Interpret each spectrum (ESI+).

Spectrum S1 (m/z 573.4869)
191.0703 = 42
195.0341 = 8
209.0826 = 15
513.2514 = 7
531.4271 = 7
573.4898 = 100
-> Ion formula probably C37H65O4+. RT 527 s.
Peak assignments: m/z 573.4898 C37H65O4+ (precursor); m/z 191.0703 C11H11O3+

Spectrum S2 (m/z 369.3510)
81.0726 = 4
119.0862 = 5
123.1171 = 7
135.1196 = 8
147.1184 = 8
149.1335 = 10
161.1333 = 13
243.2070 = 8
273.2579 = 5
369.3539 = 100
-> The ion is C27H45+. May be an in-source fragment. RT 540 s.

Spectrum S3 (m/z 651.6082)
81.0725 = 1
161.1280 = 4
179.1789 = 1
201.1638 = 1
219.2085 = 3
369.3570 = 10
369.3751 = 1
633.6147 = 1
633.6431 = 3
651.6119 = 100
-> Ion formula probably C45H79O2+. RT 553 s.

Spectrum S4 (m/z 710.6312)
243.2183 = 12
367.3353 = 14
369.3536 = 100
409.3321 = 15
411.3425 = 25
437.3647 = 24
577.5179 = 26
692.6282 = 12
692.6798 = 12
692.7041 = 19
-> Ion formula probably C43H84NO6+. This scan alone may not settle the call. RT 554 s.
Peak assignments: m/z 577.5179 C37H69O4+; m/z 437.3647 C27H49O4+; m/z 409.3321 C25H45O4+; m/z 369.3536 C27H45+; m/z 367.3353 C27H43+

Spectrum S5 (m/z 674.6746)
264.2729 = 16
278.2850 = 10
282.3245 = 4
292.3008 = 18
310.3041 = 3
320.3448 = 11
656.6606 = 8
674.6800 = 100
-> Tentatively the lipid Cer 45:1;O2 (C45H89NO3, [M+H-H2O]+). This scan alone may not settle the call. RT 566 s.
Peak assignments: m/z 674.6800 C45H88NO2+ (precursor); m/z 292.3008 C20H38N+; m/z 278.2850 C19H36N+

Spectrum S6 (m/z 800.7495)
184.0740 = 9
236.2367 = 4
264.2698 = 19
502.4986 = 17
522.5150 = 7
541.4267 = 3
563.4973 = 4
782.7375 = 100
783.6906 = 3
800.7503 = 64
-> Likely formula C52H97NO4 ([M+H]+, ion C52H98NO4+). RT 566 s.
Structure candidates for C52H97NO4 [M+H]+, most likely first: CCCCCC=CCC=CCCCCCCCC(=O)OCC(NC(=O)CCCCCCCCCCCCCCC)C(O)C=CCCCCCCCCCCCCC (in silico), p=17%; other, p=83%
Peak assignments: m/z 800.7503 C52H98NO4+ (precursor); m/z 782.7375 C52H96NO3+ loss of H2O; m/z 502.4986 C34H64NO+; m/z 264.2698 C18H34N+

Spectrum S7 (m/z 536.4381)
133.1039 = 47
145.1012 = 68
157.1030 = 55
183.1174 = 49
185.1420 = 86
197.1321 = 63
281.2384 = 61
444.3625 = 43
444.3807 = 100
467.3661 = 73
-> Low-mass fragments fit 145.1012 C11H13+. RT 570 s.

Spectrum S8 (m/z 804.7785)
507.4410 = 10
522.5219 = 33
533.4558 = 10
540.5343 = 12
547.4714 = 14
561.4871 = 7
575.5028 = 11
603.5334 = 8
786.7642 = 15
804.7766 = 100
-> Ion formula probably C52H102NO4+. RT 588 s.

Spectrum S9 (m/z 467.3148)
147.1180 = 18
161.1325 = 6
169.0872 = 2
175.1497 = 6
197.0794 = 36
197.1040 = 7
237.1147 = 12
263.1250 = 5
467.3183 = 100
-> Low-mass fragments fit 169.0872 C9H13O3+, 161.1325 C12H17+. RT 598 s.

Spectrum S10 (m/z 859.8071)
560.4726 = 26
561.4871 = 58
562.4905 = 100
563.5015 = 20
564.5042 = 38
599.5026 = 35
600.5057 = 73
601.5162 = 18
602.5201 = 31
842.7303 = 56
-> Ion formula probably C56H107O5+. RT 606 s.

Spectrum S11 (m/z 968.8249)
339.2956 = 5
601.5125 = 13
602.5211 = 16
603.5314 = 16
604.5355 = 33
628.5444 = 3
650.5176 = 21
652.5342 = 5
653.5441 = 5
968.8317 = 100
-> Ion formula probably C61H110NO7+. RT 617 s.

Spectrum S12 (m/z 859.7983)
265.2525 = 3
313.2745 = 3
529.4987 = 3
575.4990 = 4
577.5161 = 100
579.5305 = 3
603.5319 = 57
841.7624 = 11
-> Ion formula probably C55H104NO5+. What was isolated is the M+1 isotope of that ion. RT 636 s.

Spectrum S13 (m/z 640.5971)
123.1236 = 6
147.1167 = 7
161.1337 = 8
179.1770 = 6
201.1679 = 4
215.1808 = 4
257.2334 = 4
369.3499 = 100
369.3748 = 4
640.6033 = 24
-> Tentatively the lipid CE 16:1 (C43H74O2, [M+NH4]+). RT 641 s.
Peak assignments: m/z 640.6033 C43H78NO2+ (precursor); m/z 369.3748 C24H49O2+; m/z 369.3499 C27H45+; m/z 215.1808 C16H23+; m/z 161.1337 C12H17+; m/z 147.1167 C11H15+

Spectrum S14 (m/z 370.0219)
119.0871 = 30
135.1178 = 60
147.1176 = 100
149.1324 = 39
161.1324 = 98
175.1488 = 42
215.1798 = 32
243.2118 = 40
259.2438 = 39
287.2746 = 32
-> Low-mass fragments fit 161.1324 C12H17+, 149.1324 C11H17+, 147.1176 C11H15+, 135.1178 C10H15+. RT 643 s.

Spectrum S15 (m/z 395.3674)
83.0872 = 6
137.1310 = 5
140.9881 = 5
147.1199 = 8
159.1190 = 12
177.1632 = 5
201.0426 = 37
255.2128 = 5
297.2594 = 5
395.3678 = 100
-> Unassigned. RT 644 s.

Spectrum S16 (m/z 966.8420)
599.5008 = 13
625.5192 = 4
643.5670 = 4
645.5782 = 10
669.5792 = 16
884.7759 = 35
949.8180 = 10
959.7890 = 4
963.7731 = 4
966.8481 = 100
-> Ion formula probably C62H112NO6+. Likely class: Glycerolipids. RT 647 s.
Peak assignments: m/z 966.8481 C62H112NO6+ (precursor); m/z 949.8180 C62H109O6+ loss of NH3; m/z 884.7759 C56H102NO6+ loss of C6H10; m/z 669.5792 C44H77O4+; m/z 643.5670 C42H75O4+; m/z 625.5192 C41H69O4+; m/z 599.5008 C39H67O4+

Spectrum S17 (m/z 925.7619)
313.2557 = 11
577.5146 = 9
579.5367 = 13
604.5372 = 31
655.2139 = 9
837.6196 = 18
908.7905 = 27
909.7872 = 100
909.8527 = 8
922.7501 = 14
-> The ion is C57H106KO6+. Another ion of the same compound would help confirm this. RT 652 s.

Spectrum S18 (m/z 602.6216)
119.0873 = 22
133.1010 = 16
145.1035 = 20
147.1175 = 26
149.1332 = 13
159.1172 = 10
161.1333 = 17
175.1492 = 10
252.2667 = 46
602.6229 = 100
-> Low-mass fragments fit 161.1333 C12H17+, 159.1172 C12H15+, 149.1332 C11H17+, 147.1175 C11H15+, 133.1010 C10H13+. RT 653 s.

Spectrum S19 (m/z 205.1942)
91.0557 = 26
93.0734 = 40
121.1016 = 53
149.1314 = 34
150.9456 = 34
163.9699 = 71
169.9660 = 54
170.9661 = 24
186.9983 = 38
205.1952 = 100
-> Neutral losses: C4H8 to 149.1314. Low-mass fragments fit 121.1016 C9H13+. RT 656 s.

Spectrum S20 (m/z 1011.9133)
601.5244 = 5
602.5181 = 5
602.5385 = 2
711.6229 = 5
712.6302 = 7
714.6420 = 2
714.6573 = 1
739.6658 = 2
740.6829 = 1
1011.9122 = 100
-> Ion formula probably C65H120NO6+. What was isolated is the M+1 isotope of that ion. RT 685 s.

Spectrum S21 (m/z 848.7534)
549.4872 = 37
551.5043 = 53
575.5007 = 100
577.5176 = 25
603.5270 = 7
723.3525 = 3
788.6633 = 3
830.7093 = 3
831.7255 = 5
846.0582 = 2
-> Ion formula probably C53H100NO6+. RT 700 s.

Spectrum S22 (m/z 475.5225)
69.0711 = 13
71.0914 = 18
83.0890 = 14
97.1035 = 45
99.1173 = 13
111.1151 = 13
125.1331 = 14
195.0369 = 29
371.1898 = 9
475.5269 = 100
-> Low-mass fragments fit 125.1331 C9H17+, 99.1173 C7H15+. RT 703 s.

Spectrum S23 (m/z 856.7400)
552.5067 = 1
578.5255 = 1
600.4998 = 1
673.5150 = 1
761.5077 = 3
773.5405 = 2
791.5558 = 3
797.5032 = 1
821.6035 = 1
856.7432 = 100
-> Ion formula probably C52H99NNaO6+. Another ion of the same compound would help confirm this. RT 735 s.

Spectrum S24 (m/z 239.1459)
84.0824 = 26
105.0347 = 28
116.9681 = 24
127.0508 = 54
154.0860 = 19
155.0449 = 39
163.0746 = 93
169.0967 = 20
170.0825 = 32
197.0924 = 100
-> No annotation. RT 796 s.

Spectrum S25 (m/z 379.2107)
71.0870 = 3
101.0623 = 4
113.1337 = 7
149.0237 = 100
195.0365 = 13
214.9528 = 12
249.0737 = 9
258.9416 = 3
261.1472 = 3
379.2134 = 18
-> Ion formula probably C21H31O6+. RT 820 s.
Peak assignments: m/z 379.2134 C21H31O6+ (precursor); m/z 149.0237 C8H5O3+

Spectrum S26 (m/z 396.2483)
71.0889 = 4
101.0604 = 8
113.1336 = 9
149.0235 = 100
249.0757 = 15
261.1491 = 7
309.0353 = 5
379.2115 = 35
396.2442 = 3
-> Low-mass fragments fit 113.1336 C8H17+, 101.0604 C5H9O2+. RT 834 s.

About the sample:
Species named by the depositors: Homo sapiens/Rattus norvegicus
Method: QTOF positive mode
Title: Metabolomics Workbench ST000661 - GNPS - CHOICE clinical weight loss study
